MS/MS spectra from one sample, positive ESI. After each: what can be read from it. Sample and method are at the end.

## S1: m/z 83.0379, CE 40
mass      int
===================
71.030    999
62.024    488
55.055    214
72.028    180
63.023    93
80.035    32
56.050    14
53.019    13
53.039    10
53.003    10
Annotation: No formula scored well. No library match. The spectrum may be mixed. Observed at 165 s.

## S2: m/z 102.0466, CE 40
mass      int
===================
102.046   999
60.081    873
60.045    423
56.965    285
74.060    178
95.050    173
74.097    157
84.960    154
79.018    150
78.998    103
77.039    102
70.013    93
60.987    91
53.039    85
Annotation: No formula scored well. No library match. The spectrum may be mixed. Observed at 164 s.

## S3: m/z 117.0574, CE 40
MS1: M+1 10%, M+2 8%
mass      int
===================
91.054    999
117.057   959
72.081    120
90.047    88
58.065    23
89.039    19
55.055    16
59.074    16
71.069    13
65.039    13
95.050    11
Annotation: No formula scored well. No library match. Observed at 165 s.

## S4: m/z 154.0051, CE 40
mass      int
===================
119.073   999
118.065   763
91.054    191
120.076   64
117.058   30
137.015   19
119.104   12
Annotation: No formula scored well. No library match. The spectrum may be mixed. Observed at 162 s.

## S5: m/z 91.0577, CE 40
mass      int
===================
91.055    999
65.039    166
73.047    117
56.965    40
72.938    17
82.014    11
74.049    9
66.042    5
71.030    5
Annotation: Reads as siloxane background ion. The spectrum may be mixed. Observed at 162 s.

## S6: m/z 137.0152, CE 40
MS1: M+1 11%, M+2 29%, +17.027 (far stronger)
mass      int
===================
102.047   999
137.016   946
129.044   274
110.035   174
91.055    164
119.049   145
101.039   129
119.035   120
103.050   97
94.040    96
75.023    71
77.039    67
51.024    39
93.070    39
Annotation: Best ion formula, uncertain: C8H6Cl+. Observed at 162 s.
Peak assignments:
- 137.016: C8H6Cl+ (precursor)
- 102.047: C8H6+•
- 101.039: C8H5+ loss of HCl
- 77.039: C6H5+ loss of C2HCl

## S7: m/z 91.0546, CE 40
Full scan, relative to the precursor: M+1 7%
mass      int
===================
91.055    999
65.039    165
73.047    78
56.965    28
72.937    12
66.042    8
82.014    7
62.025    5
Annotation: Reads as siloxane background ion. Observed at 164 s.

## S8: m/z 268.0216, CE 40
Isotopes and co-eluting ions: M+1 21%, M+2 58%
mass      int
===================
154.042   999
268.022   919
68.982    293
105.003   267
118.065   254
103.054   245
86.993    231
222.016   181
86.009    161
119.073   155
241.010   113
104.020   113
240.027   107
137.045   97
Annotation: Mass differences fit CO to 240.027, CH2O2 to 222.016. No formula scored well. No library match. Observed at 162 s.

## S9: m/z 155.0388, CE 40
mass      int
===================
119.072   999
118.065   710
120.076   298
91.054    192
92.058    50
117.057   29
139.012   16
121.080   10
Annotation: Low-mass fragments fit 91.054 C7H7+. Commonly read as 91.054 (benzyl or tropylium), though other structures fit. No formula scored well. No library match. The spectrum may be mixed. Observed at 162 s.

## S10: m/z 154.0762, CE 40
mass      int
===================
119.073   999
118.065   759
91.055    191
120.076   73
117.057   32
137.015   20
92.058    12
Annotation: Low-mass fragments fit 91.055 C7H7+. Commonly read as 91.055 (benzyl or tropylium), though other structures fit. No formula scored well. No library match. The spectrum may be mixed. Observed at 162 s.

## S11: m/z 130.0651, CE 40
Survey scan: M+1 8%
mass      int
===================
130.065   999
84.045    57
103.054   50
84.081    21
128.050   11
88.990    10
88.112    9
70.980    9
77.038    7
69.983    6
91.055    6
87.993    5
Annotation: Best ion formula, uncertain: C9H8N+. Observed at 161 s.

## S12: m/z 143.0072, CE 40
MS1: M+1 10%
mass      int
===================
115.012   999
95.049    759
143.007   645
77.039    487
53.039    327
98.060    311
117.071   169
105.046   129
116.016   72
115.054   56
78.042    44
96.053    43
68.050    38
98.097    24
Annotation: Best ion formula, uncertain: C7H6ClO+. What was isolated is the M+2 isotope of that ion. Observed at 162 s.

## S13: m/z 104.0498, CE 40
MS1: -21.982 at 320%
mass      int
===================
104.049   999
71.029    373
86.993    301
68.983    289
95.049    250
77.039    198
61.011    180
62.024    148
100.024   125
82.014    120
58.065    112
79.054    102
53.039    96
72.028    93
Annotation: Best ion formula, uncertain: C7H6N+. The call may need more than this one scan. Some main peaks are unassigned, so the spectrum may be mixed. Observed at 163 s.

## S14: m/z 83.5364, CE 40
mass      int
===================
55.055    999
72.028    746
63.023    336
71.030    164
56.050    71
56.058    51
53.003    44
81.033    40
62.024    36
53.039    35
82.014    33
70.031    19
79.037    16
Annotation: No formula scored well. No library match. The spectrum may be mixed. Observed at 164 s.

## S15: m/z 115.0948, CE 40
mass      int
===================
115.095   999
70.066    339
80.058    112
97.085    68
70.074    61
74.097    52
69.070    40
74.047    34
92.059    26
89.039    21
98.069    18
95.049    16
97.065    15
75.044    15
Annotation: Mass differences fit H2O to 97.085, H2O + NH3 to 80.058, CH3NO to 70.074. No formula scored well. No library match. Observed at 162 s.

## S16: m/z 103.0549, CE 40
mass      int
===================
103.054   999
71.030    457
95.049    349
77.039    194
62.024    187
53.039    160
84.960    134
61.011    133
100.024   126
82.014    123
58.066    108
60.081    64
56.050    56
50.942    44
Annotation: Mass differences fit CH4O to 71.030. Low-mass fragments fit 77.039 C6H5+. No formula scored well. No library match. The spectrum may be mixed. Observed at 163 s.

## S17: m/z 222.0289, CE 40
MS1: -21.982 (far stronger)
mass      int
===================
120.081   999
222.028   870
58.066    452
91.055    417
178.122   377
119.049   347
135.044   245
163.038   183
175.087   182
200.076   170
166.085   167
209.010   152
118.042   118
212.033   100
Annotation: [M+Na]+ of C9H10ClNO2, probably Fenclonine, NC(Cc1ccc(Cl)cc1)C(=O)O. Another ion of the same compound would help confirm this. Observed at 163 s.
Peak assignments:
- 222.028: C9H10ClNNaO2+ (precursor)
- 135.044: C8H7O2+ loss of CH3ClNNa
- 120.081: C8H10N+ phenylalanine immonium
- 119.049: C8H7O+
- 118.042: C5H9ClN+
- 91.055: C7H7+ benzyl/tropylium
- 58.066: C3H8N+

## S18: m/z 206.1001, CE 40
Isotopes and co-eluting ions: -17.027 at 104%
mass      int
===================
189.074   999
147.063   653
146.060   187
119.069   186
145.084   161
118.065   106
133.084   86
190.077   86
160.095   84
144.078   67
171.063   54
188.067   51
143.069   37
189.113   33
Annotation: Composition C11H13N2O2+; not identified further. What was isolated is the M+1 isotope of that ion. Observed at 163 s.

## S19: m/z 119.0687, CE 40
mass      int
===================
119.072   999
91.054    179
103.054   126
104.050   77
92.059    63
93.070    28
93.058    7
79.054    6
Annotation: Best ion formula, uncertain: C8H8N+. What was isolated is the M+1 isotope of that ion. The spectrum may be mixed. Observed at 164 s.

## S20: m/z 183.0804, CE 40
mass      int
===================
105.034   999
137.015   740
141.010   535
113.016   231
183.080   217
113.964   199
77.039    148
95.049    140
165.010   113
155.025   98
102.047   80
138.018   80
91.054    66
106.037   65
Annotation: [M+H]+ of C13H10O; best candidate, uncertain: Benzophenone, O=C(c1ccccc1)c1ccccc1. Some main peaks are unassigned, so the spectrum may be mixed. The spectrum may be mixed. Observed at 164 s.

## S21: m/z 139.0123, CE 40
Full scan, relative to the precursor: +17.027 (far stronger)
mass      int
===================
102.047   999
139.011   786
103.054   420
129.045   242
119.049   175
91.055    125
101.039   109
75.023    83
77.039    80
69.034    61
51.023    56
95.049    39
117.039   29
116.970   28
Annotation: No formula scored well. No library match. Observed at 163 s.

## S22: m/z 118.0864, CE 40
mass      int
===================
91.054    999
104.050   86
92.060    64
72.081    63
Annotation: Best ion formula, uncertain: C5H12NO2+. The spectrum may be mixed. Observed at 162 s.

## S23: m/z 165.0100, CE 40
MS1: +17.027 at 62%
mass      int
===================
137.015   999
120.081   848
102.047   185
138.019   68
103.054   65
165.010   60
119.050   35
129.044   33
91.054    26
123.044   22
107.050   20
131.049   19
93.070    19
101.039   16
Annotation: Mass differences fit CO to 137.015. No formula scored well. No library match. Observed at 162 s.

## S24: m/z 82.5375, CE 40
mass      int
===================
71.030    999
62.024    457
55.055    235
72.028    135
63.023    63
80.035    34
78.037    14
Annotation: No formula scored well. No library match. The spectrum may be mixed. Observed at 164 s.

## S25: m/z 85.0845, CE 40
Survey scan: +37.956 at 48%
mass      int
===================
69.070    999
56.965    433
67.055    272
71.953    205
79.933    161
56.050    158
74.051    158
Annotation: No formula scored well. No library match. Observed at 162 s.

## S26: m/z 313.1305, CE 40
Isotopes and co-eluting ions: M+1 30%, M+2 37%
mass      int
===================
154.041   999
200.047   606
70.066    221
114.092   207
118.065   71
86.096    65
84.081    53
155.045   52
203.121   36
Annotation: Low-mass fragments fit 114.092 C6H12NO+, 86.096 C5H12N+, 84.081 C5H10N+, 70.066 C4H8N+. Commonly read as 70.066 (proline immonium), though other structures fit. Candidate ion formulas, none certain: C15H22ClN2O3+, score 0.21. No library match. Observed at 164 s.

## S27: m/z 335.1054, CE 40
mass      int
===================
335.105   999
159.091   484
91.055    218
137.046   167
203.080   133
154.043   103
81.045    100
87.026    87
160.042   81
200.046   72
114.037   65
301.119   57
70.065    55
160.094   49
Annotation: [M+H]+ of C16H18N2O4S; a weak lead is Penicillin G, CC1(C)SC2C(NC(=O)Cc3ccccc3)C(=O)N2C1C(=O)O or something close to it. Observed at 163 s.
Peak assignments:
- 335.105: C16H19N2O4S+ (precursor)
- 301.119: C16H17N2O4+ loss of H2S
- 200.046: C12H8O3+•
- 159.091: C10H11N2+
- 114.037: C5H8NS+
- 91.055: C7H7+
- 87.026: C4H7S+
- 81.045: C4H5N2+
- 70.065: C4H8N+
Candidates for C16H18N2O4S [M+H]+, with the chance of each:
- Penicillin G, CC1(C)SC2C(NC(=O)Cc3ccccc3)C(=O)N2C1C(=O)O 42%
- benzylpenillic acid, CC1(C)SC2C(C(=O)O)N=C(Cc3ccccc3)N2C1C(=O)O 34%
- benzylpenicillenic acid, CC(C)(S)C(NC=C1N=C(Cc2ccccc2)OC1=O)C(=O)O 7%
- CC(C)(S)C1C(=O)OC2C(NC(=O)Cc3ccccc3)C(=O)N21 4%
- CC1(C)SC(C2N=C(Cc3ccccc3)OC2=O)NC1C(=O)O 3%
- other 10%

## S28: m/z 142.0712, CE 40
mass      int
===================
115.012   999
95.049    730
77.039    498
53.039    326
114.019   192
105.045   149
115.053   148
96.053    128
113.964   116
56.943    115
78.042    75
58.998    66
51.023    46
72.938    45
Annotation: Reads as inorganic or metal-containing ion. A better scan would help confirm this. The spectrum may be mixed. Observed at 162 s.

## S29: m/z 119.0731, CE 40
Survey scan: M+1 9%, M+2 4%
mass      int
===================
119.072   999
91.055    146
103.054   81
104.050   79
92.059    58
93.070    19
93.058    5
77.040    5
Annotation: Low-mass fragments fit 104.050 C7H6N+, 103.054 C8H7+, 91.055 C7H7+. Commonly read as 91.055 (benzyl or tropylium), though other structures fit. No formula scored well. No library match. Observed at 162 s.

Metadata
Species: Homo sapiens
Instrument: Thermo Q Exactive HF-X Orbitrap
Genotype: ESRP1 knockdown (shRNA)
Strain: SNU-668 Erastin-resistant
Material: gastric cancer cells
Method: positive ion mode
Sample metadata: chromatography: Reversed phase; ACQUITY UPLC HSS T3 (100 x 2.1 mm, 1.8 µm); sample source: siESRP1_3
Study: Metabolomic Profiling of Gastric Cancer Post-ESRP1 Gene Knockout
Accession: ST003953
